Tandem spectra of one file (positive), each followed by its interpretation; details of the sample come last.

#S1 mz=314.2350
81.069 47 C6H9+
85.028 673 C4H5O2+
91.055 40 C7H7+
105.034 61 C7H5O+
129.079 58
135.116 74 C10H15+
149.061 418 C9H9O2+
151.111 51 C10H15O+
169.124 77
170.100 43
174.089 41
206.117 48
215.185 50
227.121 56
253.142 147
255.162 230
256.163 44
286.103 44
287.139 84
296.223 41 C17H30NO3+ (loss of H2O)
312.221 530
314.234 999 C17H32NO4+ (precursor)
Annotation: Tentative composition C17H32NO4+. This scan alone may not settle the call. Eluted at 245 s.

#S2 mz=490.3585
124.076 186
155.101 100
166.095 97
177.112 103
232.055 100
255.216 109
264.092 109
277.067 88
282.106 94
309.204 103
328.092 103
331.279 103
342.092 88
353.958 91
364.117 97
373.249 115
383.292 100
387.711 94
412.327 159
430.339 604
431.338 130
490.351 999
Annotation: Neutral losses: C2H4O2 to 430.339. Eluted at 246 s.

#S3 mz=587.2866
89.056 57
164.072 88 C9H10NO2+
211.124 78 C14H15N2+
297.106 77
299.141 52 C17H19N2O3+
316.142 42
331.169 69 C23H23O2+
333.186 119 C23H25O2+
343.167 999
344.172 187
346.188 133
348.214 89 C15H30N3O6+
404.196 45 C24H26N3O3+
406.217 74 C29H28NO+
421.236 43
462.206 81
463.211 120 C28H31O6+
464.218 252 C26H30N3O5+
465.223 198
466.229 78
585.258 46
587.281 391 C33H39N4O6+ (precursor)
Annotation: C33H39N4O6+; most likely C33H38N4O6 as [M+H]+. No structure assigned. Eluted at 248 s.
Ranked candidates for C33H38N4O6 [M+H]+: 0.07 C=CC1=C(C)C(Cc2[nH]c(C=c3[nH]c(=CC4=NC(=O)C(C)C4=CC)c(C)c3CCC(=O)O)c(CCC(=O)O)c2C)NC1=O; 0.07 Phycourobilin, C=CC1=C(C)C(CC2=NC(=Cc3[nH]c(CC4NC(=O)C(C)=C4C=C)c(C)c3CCC(=O)O)C(CCC(=O)O)=C2C)NC1=O; 0.86 something else

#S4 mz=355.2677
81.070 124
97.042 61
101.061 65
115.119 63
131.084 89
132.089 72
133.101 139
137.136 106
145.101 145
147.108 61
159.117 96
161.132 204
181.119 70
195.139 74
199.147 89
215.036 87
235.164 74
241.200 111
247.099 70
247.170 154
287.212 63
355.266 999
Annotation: Fragments with one fitting formula: 145.101 C11H13+, 133.101 C10H13+, 81.070 C6H9+. Eluted at 251 s.

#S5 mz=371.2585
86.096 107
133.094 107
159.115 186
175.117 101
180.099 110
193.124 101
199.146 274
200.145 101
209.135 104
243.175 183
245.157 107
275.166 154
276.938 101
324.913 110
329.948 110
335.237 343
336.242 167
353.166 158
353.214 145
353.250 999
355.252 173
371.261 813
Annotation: Neutral losses: 2 H2O to 335.237. Fragments with one fitting formula: 86.096 C5H12N+. Eluted at 253 s.

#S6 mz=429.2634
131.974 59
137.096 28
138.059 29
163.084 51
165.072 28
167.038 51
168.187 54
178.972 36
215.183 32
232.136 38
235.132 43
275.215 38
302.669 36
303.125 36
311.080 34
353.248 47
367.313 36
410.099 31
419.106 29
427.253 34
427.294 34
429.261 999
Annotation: Tentative composition C24H38NaO5+. This scan alone may not settle the call. Eluted at 253 s.

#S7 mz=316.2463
85.027 354 C4H5O2+
85.099 29
105.031 58
114.128 28 C7H16N+
144.102 27 C7H14NO2+
149.059 440 C9H9O2+
150.063 95
153.123 27
154.122 37 C9H16NO+
183.053 41
187.075 47
209.999 29
247.282 32
257.173 52 C14H25O4+ (loss of C3H9N)
258.173 39
260.943 36
281.138 30
283.861 28
296.136 29
314.178 42
314.227 63
316.247 999 C17H34NO4+ (precursor)
Annotation: The ion is C17H34NO4+. This scan alone may not settle the call. Eluted at 258 s.

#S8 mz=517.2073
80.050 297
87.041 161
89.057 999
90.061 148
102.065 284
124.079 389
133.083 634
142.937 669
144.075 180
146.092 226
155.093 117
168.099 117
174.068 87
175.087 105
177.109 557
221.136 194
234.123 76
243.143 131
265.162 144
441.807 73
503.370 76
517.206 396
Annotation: Fragments with one fitting formula: 146.092 C5H12N3O2+, 102.065 C3H8N3O+, 80.050 C5H6N+. Eluted at 260 s.

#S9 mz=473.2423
83.083 66
89.059 61
124.075 51 C7H10NO+
133.086 58
135.113 58 C5H15N2O2+
146.090 35
147.111 42
149.129 37
161.131 58
171.069 32
174.028 30
177.114 59
195.131 53
201.165 65 C15H21+
221.142 34
243.203 36
275.201 63 C18H27O2+
357.230 91
357.268 999 C18H37N4OS+
358.271 175
375.279 109
376.284 39
Annotation: Tentative composition C21H37N4O6S+. This spectrum alone may not be enough to confirm it. Eluted at 261 s.

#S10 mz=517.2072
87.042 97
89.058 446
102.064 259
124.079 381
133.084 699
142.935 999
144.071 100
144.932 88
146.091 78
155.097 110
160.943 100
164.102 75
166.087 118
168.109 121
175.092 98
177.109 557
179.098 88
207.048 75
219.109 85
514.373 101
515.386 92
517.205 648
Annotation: Tentative composition C26H30N4NaO6+. Eluted at 263 s.

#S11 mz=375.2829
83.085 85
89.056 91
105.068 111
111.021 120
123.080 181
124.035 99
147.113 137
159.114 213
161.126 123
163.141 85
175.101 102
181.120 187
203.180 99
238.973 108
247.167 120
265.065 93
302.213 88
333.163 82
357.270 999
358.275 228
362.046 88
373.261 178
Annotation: Neutral losses: H2O to 357.270. Fragments with one fitting formula: 83.085 C6H11+. Eluted at 264 s.

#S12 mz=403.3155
95.085 52 C7H11+
121.101 44 C9H13+
129.090 124 C7H13O2+
133.101 54 C10H13+
135.114 70 C5H15N2O2+
143.085 49 C11H11+
145.099 73
159.116 52 C12H15+
171.116 55 C13H15+
173.130 72 C8H17N2O2+
199.143 70 C10H19N2O2+
213.163 95 C16H21+
215.180 57 C16H23+
225.160 60
227.177 69 C12H23N2O2+
241.191 43 C13H25N2O2+
253.192 103
349.279 105
367.297 120 C21H39N2O3+ (loss of 2 H2O)
385.305 999 C21H41N2O4+ (loss of H2O)
386.306 202
403.312 273
Annotation: Tentative composition C21H43N2O5+. This scan alone may not settle the call. Eluted at 266 s.

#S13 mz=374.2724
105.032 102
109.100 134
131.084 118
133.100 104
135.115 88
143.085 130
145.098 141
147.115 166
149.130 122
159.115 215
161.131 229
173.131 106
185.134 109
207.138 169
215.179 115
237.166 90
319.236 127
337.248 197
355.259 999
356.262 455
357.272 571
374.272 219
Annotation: Tentative composition C23H36NO3+. This scan alone may not settle the call. Eluted at 267 s.

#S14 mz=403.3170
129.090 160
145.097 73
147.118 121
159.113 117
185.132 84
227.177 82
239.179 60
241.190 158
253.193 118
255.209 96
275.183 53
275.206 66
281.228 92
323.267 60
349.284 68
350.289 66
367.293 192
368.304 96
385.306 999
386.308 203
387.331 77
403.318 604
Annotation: Tentative formulas, best first: C21H43N2O5+ 0.75. If right, neutral C21H42N2O5, [M+H]+. If C21H43N2O5+: fragment formulas: 385.306 C21H41N2O4+, 367.293 C21H39N2O3+, 350.289 C18H40NO5+, 349.284 C21H37N2O2+, 323.267 C19H35N2O2+, 255.209 C14H27N2O2+, 241.190 C13H25N2O2+, 227.177 C12H23N2O2+, 185.132 C14H17+, 159.113 C7H15N2O2+, 147.118 C11H15+, 145.097 C6H13N2O2+, 129.090 C7H13O2+. Neutral losses: H2O to 385.306. Eluted at 268 s.

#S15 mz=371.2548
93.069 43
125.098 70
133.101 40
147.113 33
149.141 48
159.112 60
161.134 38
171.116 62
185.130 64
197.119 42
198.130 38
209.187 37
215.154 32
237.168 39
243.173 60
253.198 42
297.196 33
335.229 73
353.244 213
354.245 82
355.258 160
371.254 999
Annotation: Tentative composition C19H35N2O5+. This scan alone may not settle the call. Eluted at 270 s.

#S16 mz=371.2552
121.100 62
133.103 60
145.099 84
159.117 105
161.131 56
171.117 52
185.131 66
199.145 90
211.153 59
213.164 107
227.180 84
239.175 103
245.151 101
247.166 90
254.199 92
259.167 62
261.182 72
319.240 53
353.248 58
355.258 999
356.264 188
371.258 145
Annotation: Tentative composition C24H35O3+. This scan alone may not settle the call. Much of the strong signal is not assigned to this ion. Eluted at 271 s.

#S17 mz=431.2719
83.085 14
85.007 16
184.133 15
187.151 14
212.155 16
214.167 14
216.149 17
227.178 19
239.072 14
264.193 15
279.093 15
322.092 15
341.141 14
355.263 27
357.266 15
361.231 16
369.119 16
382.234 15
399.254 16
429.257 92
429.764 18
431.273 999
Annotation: Fragments with one fitting formula: 83.085 C6H11+. Eluted at 271 s.

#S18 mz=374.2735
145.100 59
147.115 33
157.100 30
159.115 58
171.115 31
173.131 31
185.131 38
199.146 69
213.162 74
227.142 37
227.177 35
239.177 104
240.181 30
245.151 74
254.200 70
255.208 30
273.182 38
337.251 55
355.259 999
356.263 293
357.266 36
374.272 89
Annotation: No confident match or formula. Eluted at 273 s.

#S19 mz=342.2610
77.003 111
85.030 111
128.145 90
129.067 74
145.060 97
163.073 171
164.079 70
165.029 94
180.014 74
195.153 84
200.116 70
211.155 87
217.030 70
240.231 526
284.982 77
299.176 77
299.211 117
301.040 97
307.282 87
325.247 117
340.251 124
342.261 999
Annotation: Fragments with one fitting formula: 85.030 C4H5O2+. Eluted at 277 s.

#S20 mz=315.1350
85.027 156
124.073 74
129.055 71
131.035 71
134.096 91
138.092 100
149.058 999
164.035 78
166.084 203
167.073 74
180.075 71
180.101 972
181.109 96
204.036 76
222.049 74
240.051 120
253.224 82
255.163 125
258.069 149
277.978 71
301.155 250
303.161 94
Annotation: Tentative composition C17H19N2O4+. Eluted at 280 s.

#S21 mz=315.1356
105.031 303
120.078 85
124.072 154
149.059 999 C9H9O2+
150.058 121
152.035 83 C7H6NO3+
157.081 91
176.076 94
180.102 982 C10H14NO2+
181.110 179
193.066 94 C14H9O+
198.036 77
222.043 190
240.053 322
258.066 193
269.037 94
281.095 102
294.006 96
297.179 83
301.152 154
303.171 253
315.134 85 C17H19N2O4+ (precursor)
Annotation: C17H19N2O4+; most likely C17H18N2O4 as [M+H]+. No structure assigned. This scan alone may not settle the call. Eluted at 280 s.

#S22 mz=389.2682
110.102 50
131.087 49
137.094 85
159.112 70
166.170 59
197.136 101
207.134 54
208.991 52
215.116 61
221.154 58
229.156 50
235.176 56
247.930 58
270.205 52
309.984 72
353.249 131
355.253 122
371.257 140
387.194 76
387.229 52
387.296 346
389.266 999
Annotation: Tentative composition C24H37O4+. Eluted at 285 s.

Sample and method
Organism: Homo sapiens
Instrument: impact
Clinical group: healthy
Material: feces
Extract: ethanol-water (9:1)
Time: day 6
Method: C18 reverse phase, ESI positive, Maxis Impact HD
Data set: Malawi Legume Study
Keywords: Stool, metabolomics
Repository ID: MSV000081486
